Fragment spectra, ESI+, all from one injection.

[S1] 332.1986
149.060 100 C9H9O2+
172.133 49 C9H18NO2+
119.086 35 C9H11+
140.107 26 C8H14NO+
105.033 11 C7H5O+
95.086 10 C7H11+
212.237 8 C14H30N+
97.101 6 C7H13+
186.149 5 C10H20NO2+
154.123 4 C9H16NO+
91.054 3
143.107 2
123.080 2
109.101 2
81.070 2
125.096 2
117.070 1
107.086 1
122.096 1
93.070 1
Annotation: Tentative composition C18H31KNO2+. This ion alone may not settle the call. Confidence 0.76. Eluted at 10.0 min.

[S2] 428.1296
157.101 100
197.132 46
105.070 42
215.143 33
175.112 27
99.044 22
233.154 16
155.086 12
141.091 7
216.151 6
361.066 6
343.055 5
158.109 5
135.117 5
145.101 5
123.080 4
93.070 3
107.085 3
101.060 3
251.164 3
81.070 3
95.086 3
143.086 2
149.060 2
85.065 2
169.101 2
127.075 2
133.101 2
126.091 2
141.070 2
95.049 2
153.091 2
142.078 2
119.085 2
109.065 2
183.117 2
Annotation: Candidate ion formulas, none certain: C17H22N3O10+ (98% of fragment height). The first would be C17H21N3O10 as [M+H]+. If C17H22N3O10+: main product ions: 361.066 C16H13N2O8+, 343.055 C16H11N2O7+, 233.154 C15H21O2+, 215.143 C15H19O+, 197.132 C15H17+, 175.112 C12H15O+, 157.101 C12H13+, 155.086 C12H11+, 145.101 C11H13+, 141.091 C8H13O2+, 135.117 C10H15+, 105.070 C8H9+, 99.044 C5H7O2+. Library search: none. Eluted at 9.9 min.

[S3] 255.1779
255.178 100 C15H27OS+ precursor
205.195 13 C15H25+ (loss of H2OS)
135.117 11 C10H15+
109.101 11 C8H13+
95.086 11 C7H11+
149.133 9 C11H17+
147.117 7 C11H15+
121.101 7 C9H13+
123.117 6 C9H15+
107.086 6 C8H11+
81.070 6 C6H9+
105.037 5 C4H9OS+
93.070 4 C7H9+
151.148 3 C11H19+
203.180 3 C15H23+ (loss of H4OS)
83.086 3 C6H11+
163.148 3 C12H19+ (loss of C3H8OS)
77.006 2 C2H5OS+
97.101 2 C7H13+
137.132 2 C10H17+
95.049 2 C6H7O+
161.133 2 C12H17+ (loss of C3H10OS)
133.101 2 C10H13+
91.021 2 C3H7OS+
119.086 2 C9H11+
105.070 1 C8H9+
103.038 1
87.026 1 C4H7S+
79.054 1 C6H7+
91.054 1 C7H7+
179.179 1 C13H23+ (loss of C2H4OS)
133.028 1
183.081 1
199.096 1
165.164 1 C12H21+ (loss of C3H6OS)
179.143 1 C12H19O+ (loss of C3H8S)
Annotation: Tentative composition C15H27OS+. Confidence 0.76. Eluted at 10.0 min.

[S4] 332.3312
119.086 100 C9H11+
332.332 66 C23H42N+ precursor
212.237 14 C14H30N+
169.086 13
151.075 12
91.054 8 C7H7+
149.060 5
95.086 5 C7H11+
125.060 3
81.070 3
223.064 3
172.133 3
214.253 3
109.101 3
315.198 3
107.085 3
123.080 2
225.043 2
133.065 2
105.070 2
129.091 2
153.091 2
237.185 2
143.107 2
125.096 2
93.070 2
187.148 2
205.159 2
121.101 2
136.112 2
140.107 2
287.202 2
117.070 2
135.117 2
85.065 1
105.033 1
Annotation: [M]+ of C23H42N; a weak lead is dodecyl-[(4-ethylphenyl)methyl]-dimethylazanium, CCCCCCCCCCCC[N+](C)(C)Cc1ccc(CC)cc1 or something close to it. Class: Benzene and substituted derivatives. Confidence 0.65. Eluted at 10.1 min.
Structure candidates for C23H42N [M]+, most likely first: dodecyl-[(4-ethylphenyl)methyl]-dimethylazanium, CCCCCCCCCCCC[N+](C)(C)Cc1ccc(CC)cc1, p=0.65; something else, p=0.35

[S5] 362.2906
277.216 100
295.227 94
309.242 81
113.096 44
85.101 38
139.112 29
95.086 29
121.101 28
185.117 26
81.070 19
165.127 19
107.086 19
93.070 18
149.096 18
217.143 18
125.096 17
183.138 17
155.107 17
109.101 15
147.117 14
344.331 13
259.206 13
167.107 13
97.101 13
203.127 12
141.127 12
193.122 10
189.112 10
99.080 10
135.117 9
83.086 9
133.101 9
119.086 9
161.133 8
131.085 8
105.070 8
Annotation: Candidate ion formulas, none certain: C19H40NO5+ (100% of fragment height). If C19H40NO5+: fragment formulas: 309.242 C19H33O3+, 295.227 C18H31O3+, 277.216 C18H29O2+, 259.206 C18H27O+, 217.143 C11H21O4+, 203.127 C10H19O4+, 193.122 C12H17O2+, 189.112 C9H17O4+, 185.117 C10H17O3+, 183.138 C11H19O2+, 167.107 C10H15O2+, 165.127 C11H17O+, 161.133 C12H17+, 155.107 C9H15O2+, 149.096 C10H13O+, 147.117 C11H15+, 141.127 C9H17O+, 139.112 C9H15O+, 135.117 C10H15+, 133.101 C10H13+, 131.085 C10H11+, 125.096 C8H13O+, 121.101 C9H13+, 119.086 C9H11+, 113.096 C7H13O+, 109.101 C8H13+, 107.086 C8H11+, 105.070 C8H9+, 99.080 C6H11O+, 97.101 C7H13+, 95.086 C7H11+, 93.070 C7H9+, 85.101 C6H13+, 83.086 C6H11+, 81.070 C6H9+. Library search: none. Eluted at 9.7 min.

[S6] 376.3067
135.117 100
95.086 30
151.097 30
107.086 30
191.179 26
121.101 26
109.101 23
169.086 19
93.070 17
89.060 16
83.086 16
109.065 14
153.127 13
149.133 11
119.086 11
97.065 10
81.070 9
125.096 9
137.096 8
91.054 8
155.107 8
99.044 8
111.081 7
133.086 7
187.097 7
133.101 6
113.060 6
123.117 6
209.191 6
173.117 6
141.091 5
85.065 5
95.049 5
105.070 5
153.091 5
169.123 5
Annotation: By mass alone: 173.117 C9H17O3+, 169.086 C9H13O3+, 155.107 C9H15O2+, 153.127 C10H17O+, 151.097 C6H15O4+, 149.133 C11H17+, 141.091 C8H13O2+, 137.096 C9H13O+, 135.117 C10H15+, 133.101 C10H13+, 133.086 C6H13O3+, 125.096 C8H13O+, 123.117 C9H15+, 121.101 C9H13+, 119.086 C9H11+, 113.060 C6H9O2+, 111.081 C7H11O+, 109.101 C8H13+, 109.065 C7H9O+, 107.086 C8H11+, 105.070 C8H9+, 99.044 C5H7O2+, 97.065 C6H9O+, 95.086 C7H11+, 95.049 C6H7O+, 93.070 C7H9+, 91.054 C7H7+, 89.060 C4H9O2+, 85.065 C5H9O+, 83.086 C6H11+, 81.070 C6H9+. Possible markers: 89.060 (polyethylene glycol unit). Candidate ion formulas, none certain: C20H42NO5+ (100% of fragment height). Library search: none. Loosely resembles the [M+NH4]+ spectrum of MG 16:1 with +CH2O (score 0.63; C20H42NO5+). Eluted at 9.8 min.

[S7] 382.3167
173.154 100 C10H21O2+
115.112 51 C7H15O+
117.091 41 C6H13O2+
163.075 28
127.075 28 C7H11O2+
365.290 24 C19H41O6+ (loss of NH3)
105.034 18 C7H5O+
107.086 17 C8H11+
149.096 14 C10H13O+
167.107 14 C10H15O2+
364.300 13
95.086 10 C7H11+
157.078 10
81.070 10 C6H9+
203.083 9
149.060 9
154.123 8 C9H16NO+
168.139 8 C10H18NO+
93.070 8 C7H9+
109.101 8 C8H13+
121.101 8 C9H13+
97.101 7 C7H13+
131.086 7 C10H11+
153.091 7 C9H13O2+
109.065 7 C7H9O+
175.133 7 C9H19O3+
101.096 7 C6H13O+
172.133 6 C9H18NO2+
231.195 6
85.065 6 C5H9O+
186.149 6 C10H20NO2+
91.054 6 C7H7+
163.133 6 C8H19O3+
151.112 5 C10H15O+
79.054 5 C6H7+
105.070 5 C8H9+
Annotation: Likely formula C19H40O6 ([M+NH4]+, ion C19H44NO6+). Confidence 0.86. Eluted at 9.8 min.

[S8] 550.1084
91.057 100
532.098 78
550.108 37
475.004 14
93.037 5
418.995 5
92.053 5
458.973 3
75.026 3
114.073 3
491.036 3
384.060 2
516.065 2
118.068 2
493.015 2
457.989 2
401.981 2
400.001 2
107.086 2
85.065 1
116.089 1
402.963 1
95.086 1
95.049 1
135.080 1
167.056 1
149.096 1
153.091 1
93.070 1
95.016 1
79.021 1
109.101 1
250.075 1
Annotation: Precursor loses H2O to 532.098. Candidate ion formulas, none certain: C28H25NO7PS+ (73% of fragment height). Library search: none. Eluted at 9.9 min.

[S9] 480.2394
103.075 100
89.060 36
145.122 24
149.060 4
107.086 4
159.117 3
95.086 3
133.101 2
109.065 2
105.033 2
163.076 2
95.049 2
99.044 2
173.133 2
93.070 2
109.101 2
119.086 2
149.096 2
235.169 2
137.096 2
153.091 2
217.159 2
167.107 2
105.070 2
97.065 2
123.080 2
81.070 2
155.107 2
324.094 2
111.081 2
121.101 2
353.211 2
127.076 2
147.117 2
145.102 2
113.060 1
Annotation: By mass alone: 145.122 C8H17O2+, 103.075 C5H11O2+, 89.060 C4H9O2+. Possible markers: 89.060 (polyethylene glycol unit). Candidate ion formulas, none certain: C28H34NO6+ (100% of fragment height). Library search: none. Eluted at 9.8 min.

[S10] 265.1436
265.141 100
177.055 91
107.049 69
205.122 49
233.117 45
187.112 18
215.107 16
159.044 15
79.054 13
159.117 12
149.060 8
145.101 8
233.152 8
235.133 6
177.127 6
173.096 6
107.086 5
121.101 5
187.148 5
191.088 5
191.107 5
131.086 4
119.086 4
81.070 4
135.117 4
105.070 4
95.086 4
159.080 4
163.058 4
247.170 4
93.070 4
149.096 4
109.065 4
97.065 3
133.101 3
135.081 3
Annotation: Precursor loses CH4O to 233.117, C2H4O2 to 205.122. Candidate ion formulas, none certain: C15H21O4+ (89% of fragment height). If C15H21O4+: fragments: 235.133 C14H19O3+, 233.117 C14H17O3+, 215.107 C14H15O2+, 205.122 C13H17O2+, 191.107 C12H15O2+, 187.148 C14H19+, 187.112 C13H15O+, 177.127 C12H17O+, 177.055 C10H9O3+, 173.096 C12H13O+, 159.117 C12H15+, 159.080 C11H11O+, 149.060 C9H9O2+, 145.101 C11H13+, 135.117 C10H15+, 131.086 C10H11+, 121.101 C9H13+, 119.086 C9H11+, 107.086 C8H11+, 107.049 C7H7O+, 105.070 C8H9+, 95.086 C7H11+, 81.070 C6H9+, 79.054 C6H7+. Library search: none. Eluted at 9.9 min.

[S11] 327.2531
103.075 100 C5H11O2+
98.984 56
215.068 26
113.096 9 C7H13O+
95.086 8 C7H11+
277.216 8 C18H29O2+ (loss of CH6O2)
174.992 8
121.101 8 C9H13+
85.101 8 C6H13+
81.070 6 C6H9+
93.070 5 C7H9+
107.085 5 C8H11+
109.101 5 C8H13+
139.112 4 C9H15O+
155.107 4
295.227 4
149.096 4
277.180 4
123.080 3
183.138 3
133.101 3
119.086 3
309.241 3
135.117 3
165.128 3
131.086 3
83.086 3
147.117 2
111.081 2
79.054 2
259.169 2
125.096 2
105.070 2
145.101 2
91.054 2
137.096 2
Annotation: Likely formula C19H34O4 ([M+H]+, ion C19H35O4+). Confidence 0.81. Eluted at 9.7 min.

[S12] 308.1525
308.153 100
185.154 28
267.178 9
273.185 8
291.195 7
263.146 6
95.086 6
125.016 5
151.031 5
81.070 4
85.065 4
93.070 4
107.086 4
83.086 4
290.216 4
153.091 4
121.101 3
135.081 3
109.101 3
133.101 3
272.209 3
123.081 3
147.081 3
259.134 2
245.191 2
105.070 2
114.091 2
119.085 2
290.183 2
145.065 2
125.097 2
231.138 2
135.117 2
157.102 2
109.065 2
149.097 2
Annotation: Tentative composition C16H23ClN3O+. Eluted at 9.8 min.

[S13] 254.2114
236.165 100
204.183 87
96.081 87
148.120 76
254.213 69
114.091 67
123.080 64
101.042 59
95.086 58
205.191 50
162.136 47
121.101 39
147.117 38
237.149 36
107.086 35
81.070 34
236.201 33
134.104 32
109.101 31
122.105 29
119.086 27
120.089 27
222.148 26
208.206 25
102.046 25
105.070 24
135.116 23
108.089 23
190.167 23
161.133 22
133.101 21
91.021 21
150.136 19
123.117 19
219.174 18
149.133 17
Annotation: Tentative composition C15H28NO2+. Eluted at 10.0 min.

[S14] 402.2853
153.091 100 C9H13O2+
171.102 42 C9H15O3+
137.096 32 C9H13O+
181.122 30 C11H17O2+
163.076 27 C10H11O2+
107.086 26 C8H11+
95.086 22 C7H11+
111.080 20 C7H11O+
109.101 18 C8H13+
123.081 17 C8H11O+
93.070 16 C7H9+
163.112 16 C11H15O+
121.101 15 C9H13+
133.101 15 C10H13+
81.070 15 C6H9+
195.102 14 C11H15O3+
167.107 14 C10H15O2+
85.065 14 C5H9O+
149.060 12 C9H9O2+
155.107 12 C9H15O2+
149.096 12 C10H13O+
119.086 11 C9H11+
151.112 11 C10H15O+
95.049 11 C6H7O+
105.070 10 C8H9+
199.133 10 C11H19O3+
105.034 10 C7H5O+
125.096 9 C8H13O+
97.065 9 C6H9O+
109.065 9 C7H9O+
135.117 9 C10H15+
135.081 8 C9H11O+
145.101 8 C11H13+
181.086 8 C10H13O3+
143.107 8 C8H15O2+
123.117 8 C9H15+
Annotation: Likely formula C21H36O6 ([M+NH4]+, ion C21H40NO6+). Confidence 0.87. Eluted at 9.9 min.

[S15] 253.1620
147.117 100 C11H15+
203.179 85 C15H23+ (loss of H2OS)
101.042 78 C5H9S+
133.101 28 C10H13+
161.132 26 C12H17+ (loss of C3H8OS)
107.086 24 C8H11+
197.117 23
204.187 22 C15H24+•
119.086 22 C9H11+
253.161 22 C15H25OS+ precursor
149.133 21 C11H17+
121.101 18 C9H13+
175.148 17 C13H19+ (loss of C2H6OS)
179.085 13
141.055 11
95.086 10 C7H11+
93.070 10 C7H9+
135.117 9 C10H15+
134.109 9
105.070 9 C8H9+
159.117 8 C12H15+ (loss of C3H10OS)
109.101 8 C8H13+
189.164 8 C14H21+ (loss of CH4OS)
179.106 7
153.091 7
113.060 7
81.070 7 C6H9+
127.075 6
125.096 6 C8H13O+
235.169 6
221.154 6
173.133 5 C13H17+ (loss of C2H8OS)
95.049 5 C6H7O+
109.065 5 C7H9O+
163.148 5 C12H19+ (loss of C3H6OS)
217.159 4 C15H21O+ (loss of H4S)
Annotation: Tentative composition C15H25OS+. Confidence 0.75. Eluted at 10.0 min.

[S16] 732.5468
117.091 100 C6H13O2+
175.133 41 C9H19O3+
115.075 22 C6H11O2+
233.175 17 C12H25O4+
99.081 7 C6H11O+
97.065 5 C6H9O+
101.096 5 C6H13O+
250.076 4
81.070 3
291.218 3
252.074 3
107.086 3
87.044 3
109.102 3
157.123 2
133.102 2
173.118 2
93.070 2
91.058 2
123.117 2
95.086 2
159.138 2
85.065 2
109.065 2
111.081 2
95.050 2
89.060 2
135.080 2
125.097 2
157.102 1
349.260 1
119.086 1
159.118 1
105.070 1
447.348 1
133.065 1
Annotation: [M+NH4]+ of C36H74O13; best candidate, uncertain: PPG (12), CC(O)COC(C)COC(C)COC(C)COC(C)COC(C)COC(C)COC(C)COC(C)COC(C)COC(C)COC(C)CO. Class: Organooxygen compounds. Confidence 0.67. Eluted at 10.0 min.
Structure candidates for C36H74O13 [M+NH4]+, most likely first: PPG (12), CC(O)COC(C)COC(C)COC(C)COC(C)COC(C)COC(C)COC(C)COC(C)COC(C)COC(C)COC(C)CO, p=0.67; OCCCOCCCOCCCOCCCOCCCOCCCOCCCOCCCOCCCOCCCOCCCOCCCO, p=0.05; something else, p=0.28

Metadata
Source given for the study: environmental samples
Acquired on: Q Exactive
Study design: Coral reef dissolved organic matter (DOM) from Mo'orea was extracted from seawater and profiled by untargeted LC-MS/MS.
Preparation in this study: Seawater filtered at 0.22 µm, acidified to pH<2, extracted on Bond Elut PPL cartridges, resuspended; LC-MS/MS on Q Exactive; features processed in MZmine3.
Setting: coral reef, Mo'orea
Method: Q Exactive LC-MS/MS, PPL extract
Material: seawater DOM (PPL extract)
Study: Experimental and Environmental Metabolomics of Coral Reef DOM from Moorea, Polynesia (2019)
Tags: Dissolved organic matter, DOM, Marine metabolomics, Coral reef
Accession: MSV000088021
